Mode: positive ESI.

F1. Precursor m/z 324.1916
116.0721	5
130.0691	8
137.0695	11
150.0785	7
151.0880	8
151.1259	22
167.0830	6
167.1193	7
169.1325	5
178.0754	10
179.1173	100	C10H15N2O+
180.1207	9
181.1337	6	C10H17N2O+
207.1121	41	C11H15N2O2+
210.0720	4
220.1430	5
239.1344	4
244.1297	19	C10H18N3O4+ (C6H8 lost)
261.1085	6
278.1902	5
324.1898	35	C16H26N3O4+ precursor
Likely formula C16H25N3O4 ([M+H]+, ion C16H26N3O4+). Likely class: Carboxylic acids and derivatives. A better scan would help confirm this. RT = 6.9 min

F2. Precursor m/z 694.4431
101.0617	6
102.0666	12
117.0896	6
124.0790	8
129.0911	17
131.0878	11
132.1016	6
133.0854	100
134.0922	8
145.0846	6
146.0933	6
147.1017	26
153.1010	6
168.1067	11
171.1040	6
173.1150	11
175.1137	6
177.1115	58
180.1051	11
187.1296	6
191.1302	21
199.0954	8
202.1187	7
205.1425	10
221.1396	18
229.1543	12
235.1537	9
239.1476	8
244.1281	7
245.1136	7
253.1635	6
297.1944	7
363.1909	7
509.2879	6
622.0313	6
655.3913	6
Small ions: 147.1017 C7H15O3+, 129.0911 C7H13O2+. RT = 7.0 min

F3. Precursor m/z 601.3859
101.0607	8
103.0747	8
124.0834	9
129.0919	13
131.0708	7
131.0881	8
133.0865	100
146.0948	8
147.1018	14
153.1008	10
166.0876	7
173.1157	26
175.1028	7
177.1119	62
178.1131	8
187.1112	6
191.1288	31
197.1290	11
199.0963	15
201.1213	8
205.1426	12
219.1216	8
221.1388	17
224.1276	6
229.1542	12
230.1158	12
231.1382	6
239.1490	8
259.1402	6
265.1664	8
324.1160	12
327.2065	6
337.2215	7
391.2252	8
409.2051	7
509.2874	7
Small ions: 147.1018 C7H15O3+, 133.0865 C6H13O3+, 131.0708 C6H11O3+. RT = 6.9 min

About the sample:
Organism or sample type: Cutibacterium acnes
Instrument: maXis
Preparation in this study: XAD16 resin extracted with methanol, freeze-dried and resuspended; UPLC (Kinetex C18 50x2.1 mm) with maXis Q-TOF, ESI positive, MS/MS.
Method: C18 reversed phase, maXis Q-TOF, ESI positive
Setting: anaerobic
Material: culture XAD16 extract
Treatment: monoculture
Strain: KPA171202
Extract: methanol-water (4:1)
Medium: BHI with XAD16
Study: C.acnes and S.aureus BHI coculture Pre XAD
